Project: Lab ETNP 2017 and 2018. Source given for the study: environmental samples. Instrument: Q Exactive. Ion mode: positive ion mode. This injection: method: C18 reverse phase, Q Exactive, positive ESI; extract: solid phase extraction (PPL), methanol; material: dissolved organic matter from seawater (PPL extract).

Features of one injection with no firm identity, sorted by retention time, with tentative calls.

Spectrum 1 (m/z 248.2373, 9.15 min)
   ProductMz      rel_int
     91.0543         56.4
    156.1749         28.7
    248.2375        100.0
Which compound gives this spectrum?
[M]+ of C17H30N; best candidate, uncertain: Benzyl-dimethyl-octylammonium, CCCCCCCC[N+](C)(C)Cc1ccccc1. Class: Benzene and substituted derivatives.
Ranked candidates for C17H30N [M]+: Benzyl-dimethyl-octylammonium, CCCCCCCC[N+](C)(C)Cc1ccccc1 0.64; none of these 0.36
Assigned peaks: 91.0543 C7H7+; 156.1749 C10H22N+ (C7H8 lost); 248.2375 C17H30N+ (precursor)

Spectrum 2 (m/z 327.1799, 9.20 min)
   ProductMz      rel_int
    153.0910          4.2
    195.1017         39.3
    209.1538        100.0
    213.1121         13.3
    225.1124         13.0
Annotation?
Likely formula C17H26O6 ([M+H]+, ion C17H27O6+).
Assigned peaks: 153.0910 C9H13O2+; 195.1017 C11H15O3+; 209.1538 C13H21O2+; 213.1121 C11H17O4+; 225.1124 C12H17O4+

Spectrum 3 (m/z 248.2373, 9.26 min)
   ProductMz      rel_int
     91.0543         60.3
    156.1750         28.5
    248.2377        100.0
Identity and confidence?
[M]+ of C17H30N; best candidate, uncertain: Benzyl-dimethyl-octylammonium, CCCCCCCC[N+](C)(C)Cc1ccccc1. Class: Benzene and substituted derivatives.
Ranked candidates for C17H30N [M]+: Benzyl-dimethyl-octylammonium, CCCCCCCC[N+](C)(C)Cc1ccccc1 0.64; none of these 0.36
Assigned peaks: 91.0543 C7H7+; 156.1750 C10H22N+ (C7H8 lost); 248.2377 C17H30N+ (precursor)

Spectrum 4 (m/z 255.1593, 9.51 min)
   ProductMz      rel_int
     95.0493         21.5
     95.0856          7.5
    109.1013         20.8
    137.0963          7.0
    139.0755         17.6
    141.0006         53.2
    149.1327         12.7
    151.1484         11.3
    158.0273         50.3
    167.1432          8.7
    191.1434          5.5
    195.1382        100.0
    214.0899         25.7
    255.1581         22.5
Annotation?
Likely formula C14H22O4 ([M+H]+, ion C14H23O4+).
Assigned peaks: 95.0493 C6H7O+; 95.0856 C7H11+; 109.1013 C8H13+; 137.0963 C9H13O+; 139.0755 C8H11O2+; 149.1327 C11H17+; 151.1484 C11H19+; 167.1432 C11H19O+ (C3H4O3 lost); 191.1434 C13H19O+ (CH2O2 + H2O lost); 195.1382 C12H19O2+ (C2H4O2 lost); 255.1581 C14H23O4+ (precursor)

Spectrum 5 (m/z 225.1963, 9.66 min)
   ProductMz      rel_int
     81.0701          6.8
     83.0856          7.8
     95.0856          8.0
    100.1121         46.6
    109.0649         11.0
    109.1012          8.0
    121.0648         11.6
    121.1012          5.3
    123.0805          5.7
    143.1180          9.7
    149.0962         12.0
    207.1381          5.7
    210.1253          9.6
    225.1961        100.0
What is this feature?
[M+H]+ of C13H24N2O; probably Dicyclohexylurea, O=C(NC1CCCCC1)NC1CCCCC1 or a near isomer.
Ranked candidates for C13H24N2O [M+H]+: Dicyclohexylurea, O=C(NC1CCCCC1)NC1CCCCC1 0.49; none of these 0.51
Assigned peaks: 81.0701 C6H9+; 83.0856 C6H11+; 95.0856 C7H11+; 100.1121 C6H14N+; 109.0649 C7H9O+; 109.1012 C8H13+; 121.0648 C8H9O+; 121.1012 C9H13+; 123.0805 C8H11O+; 143.1180 C7H15N2O+ (C6H10 lost); 225.1961 C13H25N2O+ (precursor)

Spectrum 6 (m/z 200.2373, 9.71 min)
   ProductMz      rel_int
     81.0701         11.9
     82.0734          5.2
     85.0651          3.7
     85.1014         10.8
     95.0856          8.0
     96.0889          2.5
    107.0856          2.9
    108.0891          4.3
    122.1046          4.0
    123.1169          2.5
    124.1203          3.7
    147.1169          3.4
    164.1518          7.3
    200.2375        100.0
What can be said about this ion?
Best ion formula, uncertain: C13H30N+.

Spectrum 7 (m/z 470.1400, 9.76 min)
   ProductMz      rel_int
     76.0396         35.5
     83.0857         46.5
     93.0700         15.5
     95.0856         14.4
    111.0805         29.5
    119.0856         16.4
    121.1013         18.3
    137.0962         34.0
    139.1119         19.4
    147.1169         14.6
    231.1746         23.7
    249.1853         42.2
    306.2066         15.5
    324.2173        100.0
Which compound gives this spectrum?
Low-mass fragments fit 147.1169 C11H15+, 139.1119 C9H15O+, 137.0962 C9H13O+, 121.1013 C9H13+, 119.0856 C9H11+, 111.0805 C7H11O+, 95.0856 C7H11+, 93.0700 C7H9+, 83.0857 C6H11+, 76.0396 C2H6NO2+.

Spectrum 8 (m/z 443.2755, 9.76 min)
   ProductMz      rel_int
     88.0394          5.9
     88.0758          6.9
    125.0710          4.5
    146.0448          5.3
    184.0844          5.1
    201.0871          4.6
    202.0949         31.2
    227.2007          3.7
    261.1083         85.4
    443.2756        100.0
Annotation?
Best ion formula, uncertain: C22H39N2O7+. This ion alone may not settle the call.
Assigned peaks: 88.0394 C3H6NO2+; 88.0758 C4H10NO+; 125.0710 C6H9N2O+; 146.0448 C5H8NO4+; 201.0871 C8H13N2O4+; 227.2007 C14H27O2+; 261.1083 C10H17N2O6+; 443.2756 C22H39N2O7+ (precursor)

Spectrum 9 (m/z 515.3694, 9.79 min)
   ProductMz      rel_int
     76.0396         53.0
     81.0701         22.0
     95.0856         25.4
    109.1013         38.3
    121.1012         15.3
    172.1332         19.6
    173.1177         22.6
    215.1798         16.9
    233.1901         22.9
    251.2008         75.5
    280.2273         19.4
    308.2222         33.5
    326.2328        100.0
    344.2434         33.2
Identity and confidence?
Likely formula C27H47NO7 ([M+NH4]+, ion C27H51N2O7+). Class: Carboxylic acids and derivatives.
Assigned peaks: 76.0396 C2H6NO2+; 81.0701 C6H9+; 95.0856 C7H11+; 109.1013 C8H13+; 121.1012 C9H13+; 172.1332 C9H18NO2+; 173.1177 C9H17O3+; 215.1798 C16H23+; 233.1901 C16H25O+; 251.2008 C16H27O2+; 280.2273 C17H30NO2+; 308.2222 C18H30NO3+; 326.2328 C18H32NO4+; 344.2434 C18H34NO5+

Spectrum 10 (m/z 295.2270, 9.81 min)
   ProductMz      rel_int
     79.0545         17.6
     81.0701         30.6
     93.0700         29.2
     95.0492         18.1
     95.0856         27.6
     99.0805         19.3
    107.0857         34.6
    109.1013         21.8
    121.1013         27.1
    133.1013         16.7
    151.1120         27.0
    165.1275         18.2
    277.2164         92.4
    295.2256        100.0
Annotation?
A weak lead: FA 18:3;O, C18H30O3, [M+H]+.
Assigned peaks: 79.0545 C6H7+; 81.0701 C6H9+; 93.0700 C7H9+; 95.0492 C6H7O+; 95.0856 C7H11+; 99.0805 C6H11O+; 107.0857 C8H11+; 109.1013 C8H13+; 121.1013 C9H13+; 133.1013 C10H13+; 151.1120 C10H15O+; 165.1275 C11H17O+; 277.2164 C18H29O2+ (H2O lost); 295.2256 C18H31O3+ (precursor)

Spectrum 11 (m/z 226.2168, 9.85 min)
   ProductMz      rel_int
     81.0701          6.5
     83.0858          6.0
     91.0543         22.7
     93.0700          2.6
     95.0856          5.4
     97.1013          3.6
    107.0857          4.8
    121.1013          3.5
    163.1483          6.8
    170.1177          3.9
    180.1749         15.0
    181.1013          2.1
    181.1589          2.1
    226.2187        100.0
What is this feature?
Mass differences fit C2H6O to 180.1749. Candidate ion formulas, none certain: C14H28NO+ (85% of fragment height). Under C14H28NO+: peaks explained: 181.1589 C12H21O+, 180.1749 C12H22N+, 163.1483 C12H19+, 121.1013 C9H13+, 107.0857 C8H11+, 97.1013 C7H13+, 95.0856 C7H11+, 93.0700 C7H9+, 91.0543 C7H7+, 83.0858 C6H11+, 81.0701 C6H9+.

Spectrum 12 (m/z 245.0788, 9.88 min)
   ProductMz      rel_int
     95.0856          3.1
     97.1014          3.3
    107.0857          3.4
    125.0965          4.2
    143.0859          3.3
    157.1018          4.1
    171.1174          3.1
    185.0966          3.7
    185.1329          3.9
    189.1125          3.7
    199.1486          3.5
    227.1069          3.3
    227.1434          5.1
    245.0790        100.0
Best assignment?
Best ion formula, uncertain: C12H14NaO4+.
Assigned peaks: 95.0856 C7H11+; 107.0857 C8H11+; 125.0965 C8H13O+; 143.0859 C11H11+; 245.0790 C12H14NaO4+ (precursor)

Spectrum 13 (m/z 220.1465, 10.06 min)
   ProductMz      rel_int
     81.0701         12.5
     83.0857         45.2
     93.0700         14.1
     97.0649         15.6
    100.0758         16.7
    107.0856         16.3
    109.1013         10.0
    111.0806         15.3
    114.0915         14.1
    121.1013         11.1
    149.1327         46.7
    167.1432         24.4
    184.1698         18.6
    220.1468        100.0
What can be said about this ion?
Best ion formula, uncertain: C11H23ClNO+.
Assigned peaks: 81.0701 C6H9+; 83.0857 C6H11+; 93.0700 C7H9+; 97.0649 C6H9O+; 100.0758 C5H10NO+; 107.0856 C8H11+; 109.1013 C8H13+; 111.0806 C7H11O+; 114.0915 C6H12NO+; 184.1698 C11H22NO+ (HCl lost); 220.1468 C11H23ClNO+ (precursor)

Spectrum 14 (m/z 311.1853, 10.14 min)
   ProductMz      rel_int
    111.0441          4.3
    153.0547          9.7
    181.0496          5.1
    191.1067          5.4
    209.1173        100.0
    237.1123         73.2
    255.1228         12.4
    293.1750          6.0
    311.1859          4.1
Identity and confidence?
Likely formula C17H26O5 ([M+H]+, ion C17H27O5+).
Assigned peaks: 111.0441 C6H7O2+; 153.0547 C8H9O3+; 181.0496 C9H9O4+; 191.1067 C12H15O2+; 209.1173 C12H17O3+; 237.1123 C13H17O4+ (C4H10O lost); 255.1228 C13H19O5+ (C4H8 lost); 293.1750 C17H25O4+ (H2O lost); 311.1859 C17H27O5+ (precursor)

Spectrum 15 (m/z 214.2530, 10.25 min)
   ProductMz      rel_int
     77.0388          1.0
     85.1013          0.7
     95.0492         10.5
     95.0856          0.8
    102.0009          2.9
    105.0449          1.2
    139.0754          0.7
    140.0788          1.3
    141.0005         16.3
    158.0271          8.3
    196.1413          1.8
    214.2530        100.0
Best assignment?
Best ion formula, uncertain: C14H32N+.

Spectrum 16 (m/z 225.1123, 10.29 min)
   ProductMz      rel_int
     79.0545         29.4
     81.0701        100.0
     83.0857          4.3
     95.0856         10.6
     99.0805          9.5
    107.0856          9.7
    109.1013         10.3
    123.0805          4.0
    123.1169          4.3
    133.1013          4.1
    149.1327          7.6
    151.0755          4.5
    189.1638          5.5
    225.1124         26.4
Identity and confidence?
Likely formula C12H16O4 ([M+H]+, ion C12H17O4+).
Assigned peaks: 79.0545 C6H7+; 81.0701 C6H9+; 83.0857 C6H11+; 95.0856 C7H11+; 99.0805 C6H11O+; 107.0856 C8H11+; 109.1013 C8H13+; 123.0805 C8H11O+; 123.1169 C9H15+; 133.1013 C10H13+ (C2H4O4 lost); 151.0755 C9H11O2+ (C3H6O2 lost); 225.1124 C12H17O4+ (precursor)

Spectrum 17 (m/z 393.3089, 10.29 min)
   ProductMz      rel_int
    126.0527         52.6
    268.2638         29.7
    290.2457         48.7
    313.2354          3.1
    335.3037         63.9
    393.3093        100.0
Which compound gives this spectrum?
[M+Na]+ of C21H42N2O3; probably Myristamidopropyl betaine, CCCCCCCCCCCCCC(=O)NCCC[N+](C)(C)CC(=O)[O-] or a near isomer. Class: Carboxylic acids and derivatives.
Ranked candidates for C21H42N2O3 [M+Na]+: Myristamidopropyl betaine, CCCCCCCCCCCCCC(=O)NCCC[N+](C)(C)CC(=O)[O-] 0.74; none of these 0.26
Assigned peaks: 126.0527 C4H9NNaO2+; 268.2638 C17H34NO+; 290.2457 C17H33NNaO+; 335.3037 C19H40N2NaO+ (C2H2O2 lost); 393.3093 C21H42N2NaO3+ (precursor)

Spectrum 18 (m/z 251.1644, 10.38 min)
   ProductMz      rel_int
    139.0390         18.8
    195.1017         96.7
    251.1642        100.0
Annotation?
[M+H]+ of C15H22O3; best candidate, uncertain: 3,5-Di-Tert-Butyl-4-Hydroxybenzoic Acid, CC(C)(C)c1cc(C(=O)O)cc(C(C)(C)C)c1O. Class: Benzene and substituted derivatives.
Ranked candidates for C15H22O3 [M+H]+: 3,5-Di-Tert-Butyl-4-Hydroxybenzoic Acid, CC(C)(C)c1cc(C(=O)O)cc(C(C)(C)C)c1O 0.57; none of these 0.43
Assigned peaks: 139.0390 C7H7O3+; 195.1017 C11H15O3+ (C4H8 lost); 251.1642 C15H23O3+ (precursor)

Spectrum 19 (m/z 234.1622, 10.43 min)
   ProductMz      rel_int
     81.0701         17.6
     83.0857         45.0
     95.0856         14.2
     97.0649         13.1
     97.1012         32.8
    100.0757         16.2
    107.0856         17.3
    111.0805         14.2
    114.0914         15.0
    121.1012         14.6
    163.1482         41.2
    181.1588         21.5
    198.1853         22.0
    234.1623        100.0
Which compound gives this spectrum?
Tentatively 12-chlorododecanamide, NC(=O)CCCCCCCCCCCCl or a related isomer (C12H24ClNO, [M+H]+).
Ranked candidates for C12H24ClNO [M+H]+: 12-chlorododecanamide, NC(=O)CCCCCCCCCCCCl 0.68; none of these 0.32
Assigned peaks: 81.0701 C6H9+; 83.0857 C6H11+; 95.0856 C7H11+; 97.0649 C6H9O+; 97.1012 C7H13+; 100.0757 C5H10NO+; 107.0856 C8H11+; 111.0805 C7H11O+; 114.0914 C6H12NO+; 121.1012 C9H13+; 198.1853 C12H24NO+ (HCl lost); 234.1623 C12H25ClNO+ (precursor)

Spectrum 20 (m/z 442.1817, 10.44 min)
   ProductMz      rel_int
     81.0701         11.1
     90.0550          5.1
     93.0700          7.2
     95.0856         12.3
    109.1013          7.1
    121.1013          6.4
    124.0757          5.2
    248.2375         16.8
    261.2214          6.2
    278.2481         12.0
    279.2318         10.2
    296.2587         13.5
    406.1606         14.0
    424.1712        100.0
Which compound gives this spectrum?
Mass differences fit H2O to 424.1712, 2 H2O to 406.1606. Low-mass fragments fit 124.0757 C7H10NO+, 121.1013 C9H13+, 109.1013 C8H13+, 95.0856 C7H11+, 93.0700 C7H9+, 90.0550 C3H8NO2+, 81.0701 C6H9+. Candidate ion formulas, none certain: C15H34NNaO10P+ (75% of fragment height); C21H33NO5PS+ (91% of fragment height).

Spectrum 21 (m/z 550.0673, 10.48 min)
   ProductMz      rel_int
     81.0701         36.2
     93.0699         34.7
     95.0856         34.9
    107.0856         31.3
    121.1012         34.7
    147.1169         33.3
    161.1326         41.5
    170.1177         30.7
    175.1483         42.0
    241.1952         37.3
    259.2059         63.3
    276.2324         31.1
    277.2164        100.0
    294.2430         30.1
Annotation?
Low-mass fragments fit 170.1177 C9H16NO2+, 161.1326 C12H17+, 147.1169 C11H15+, 121.1012 C9H13+, 107.0856 C8H11+, 95.0856 C7H11+, 93.0699 C7H9+, 81.0701 C6H9+.

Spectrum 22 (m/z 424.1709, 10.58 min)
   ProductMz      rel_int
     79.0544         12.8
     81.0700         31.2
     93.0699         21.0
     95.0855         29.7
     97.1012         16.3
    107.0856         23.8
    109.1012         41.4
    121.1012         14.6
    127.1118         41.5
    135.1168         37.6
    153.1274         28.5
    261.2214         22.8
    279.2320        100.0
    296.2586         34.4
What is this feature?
Low-mass fragments fit 153.1274 C10H17O+, 135.1168 C10H15+, 127.1118 C8H15O+, 121.1012 C9H13+, 109.1012 C8H13+, 107.0856 C8H11+, 97.1012 C7H13+, 95.0855 C7H11+, 93.0699 C7H9+, 81.0700 C6H9+, 79.0544 C6H7+. Candidate ion formulas, none certain: C21H31NO4PS+ (94% of fragment height).

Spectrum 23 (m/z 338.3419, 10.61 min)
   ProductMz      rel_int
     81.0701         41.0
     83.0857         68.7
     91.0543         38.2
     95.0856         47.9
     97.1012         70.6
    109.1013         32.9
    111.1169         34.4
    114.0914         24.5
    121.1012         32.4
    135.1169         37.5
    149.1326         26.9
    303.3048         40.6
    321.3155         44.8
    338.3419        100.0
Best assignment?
Likely formula C22H43NO ([M+H]+, ion C22H44NO+). Class: Fatty Acyls.
Assigned peaks: 81.0701 C6H9+; 83.0857 C6H11+; 91.0543 C7H7+; 95.0856 C7H11+; 97.1012 C7H13+; 109.1013 C8H13+; 111.1169 C8H15+; 114.0914 C6H12NO+; 121.1012 C9H13+; 135.1169 C10H15+; 149.1326 C11H17+; 303.3048 C22H39+ (H2O + NH3 lost); 321.3155 C22H41O+ (NH3 lost); 338.3419 C22H44NO+ (precursor)

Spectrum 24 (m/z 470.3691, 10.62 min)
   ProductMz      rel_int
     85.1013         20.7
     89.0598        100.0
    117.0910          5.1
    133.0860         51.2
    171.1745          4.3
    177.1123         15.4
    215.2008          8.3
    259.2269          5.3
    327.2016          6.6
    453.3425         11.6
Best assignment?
[M+NH4]+ of C23H48O8; best candidate, uncertain: CCCCCCCCCOCCOCCOCCOCCOCCOCCOCCO. Class: Organooxygen compounds.
Ranked candidates for C23H48O8 [M+NH4]+: CCCCCCCCCOCCOCCOCCOCCOCCOCCOCCO 0.62; none of these 0.38
Assigned peaks: 85.1013 C6H13+; 89.0598 C4H9O2+; 117.0910 C6H13O2+; 133.0860 C6H13O3+; 171.1745 C11H23O+; 177.1123 C8H17O4+; 215.2008 C13H27O2+; 327.2016 C14H31O8+; 453.3425 C23H49O8+ (NH3 lost)

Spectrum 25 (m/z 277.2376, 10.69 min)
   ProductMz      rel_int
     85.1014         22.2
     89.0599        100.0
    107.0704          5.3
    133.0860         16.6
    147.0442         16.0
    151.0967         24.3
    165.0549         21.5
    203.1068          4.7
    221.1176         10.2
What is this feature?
[M+H]+ of C15H32O4; best candidate, uncertain: 2-[2-(2-nonoxyethoxy)ethoxy]ethanol, CCCCCCCCCOCCOCCOCCO. Class: Organooxygen compounds.
Ranked candidates for C15H32O4 [M+H]+: 2-[2-(2-nonoxyethoxy)ethoxy]ethanol, CCCCCCCCCOCCOCCOCCO 0.61; none of these 0.39
Assigned peaks: 85.1014 C6H13+; 107.0704 C4H11O3+; 151.0967 C6H15O4+

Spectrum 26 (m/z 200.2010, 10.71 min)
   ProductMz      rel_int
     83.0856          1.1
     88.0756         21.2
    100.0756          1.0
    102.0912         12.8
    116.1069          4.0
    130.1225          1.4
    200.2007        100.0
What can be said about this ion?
[M+H]+ of C12H25NO; probably Dodecanamide, CCCCCCCCCCCC(N)=O or a near isomer. Class: Fatty Acyls.
Ranked candidates for C12H25NO [M+H]+: Dodecanamide, CCCCCCCCCCCC(N)=O 0.82; none of these 0.18
Assigned peaks: 83.0856 C6H11+; 88.0756 C4H10NO+; 100.0756 C5H10NO+; 102.0912 C5H12NO+ (C7H14 lost); 116.1069 C6H14NO+ (C6H12 lost); 130.1225 C7H16NO+ (C5H10 lost); 200.2007 C12H26NO+ (precursor)

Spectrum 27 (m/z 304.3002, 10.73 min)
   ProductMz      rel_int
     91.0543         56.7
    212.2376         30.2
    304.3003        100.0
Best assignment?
Benzododecinium, CCCCCCCCCCCC[N+](C)(C)Cc1ccccc1 or a close isomer (C21H38N, [M]+). Class: Benzene and substituted derivatives.
Ranked candidates for C21H38N [M]+: Benzododecinium, CCCCCCCCCCCC[N+](C)(C)Cc1ccccc1 0.97; none of these 0.03
Assigned peaks: 91.0543 C7H7+; 212.2376 C14H30N+ (C7H8 lost); 304.3003 C21H38N+ (precursor)

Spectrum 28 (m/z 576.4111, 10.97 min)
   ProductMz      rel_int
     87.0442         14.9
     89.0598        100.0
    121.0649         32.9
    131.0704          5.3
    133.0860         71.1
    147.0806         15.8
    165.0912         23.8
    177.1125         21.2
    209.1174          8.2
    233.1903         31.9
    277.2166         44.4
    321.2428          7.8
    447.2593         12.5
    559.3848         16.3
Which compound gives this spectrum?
[M+NH4]+ of C30H54O9; best candidate, uncertain: Anapoe-X-114, CC(C)(C)CC(C)(C)c1ccc(OCCOCCOCCOCCOCCOCCOCCOCCO)cc1.
Ranked candidates for C30H54O9 [M+NH4]+: Anapoe-X-114, CC(C)(C)CC(C)(C)c1ccc(OCCOCCOCCOCCOCCOCCOCCOCCO)cc1 0.53; CCCCCCCCc1ccc(OCCOCCOCCOCCOCCOCCOCCOCCO)cc1 0.11; none of these 0.36
Assigned peaks: 87.0442 C4H7O2+; 89.0598 C4H9O2+; 121.0649 C8H9O+; 131.0704 C6H11O3+; 133.0860 C6H13O3+; 147.0806 C10H11O+; 165.0912 C10H13O2+; 177.1125 C8H17O4+; 209.1174 C12H17O3+; 233.1903 C16H25O+; 277.2166 C18H29O2+; 447.2593 C22H39O9+; 559.3848 C30H55O9+ (NH3 lost)

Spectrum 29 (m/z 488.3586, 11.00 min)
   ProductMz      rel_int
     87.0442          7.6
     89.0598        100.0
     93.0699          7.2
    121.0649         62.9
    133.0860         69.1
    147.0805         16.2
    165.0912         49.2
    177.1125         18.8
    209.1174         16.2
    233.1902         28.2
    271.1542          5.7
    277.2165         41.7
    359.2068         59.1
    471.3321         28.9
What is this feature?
Likely CC(C)(C)CC(C)(C)c1ccc(OCCOCCOCCOCCOCCOCCO)cc1 (C26H46O7, [M+NH4]+). Class: Benzene and substituted derivatives.
Ranked candidates for C26H46O7 [M+NH4]+: CC(C)(C)CC(C)(C)c1ccc(OCCOCCOCCOCCOCCOCCO)cc1 0.78; none of these 0.22
Assigned peaks: 87.0442 C4H7O2+; 93.0699 C7H9+; 121.0649 C8H9O+; 147.0805 C10H11O+; 165.0912 C10H13O2+; 209.1174 C12H17O3+; 233.1902 C16H25O+ from *CCOc1ccc(C(C)(C)CC(C)(C)C)cc1; 271.1542 C14H23O5+; 359.2068 C18H31O7+ from *c1ccc(OCCOCCOCCOCCOCCOCCO)cc1; 471.3321 C26H47O7+ (NH3 lost)
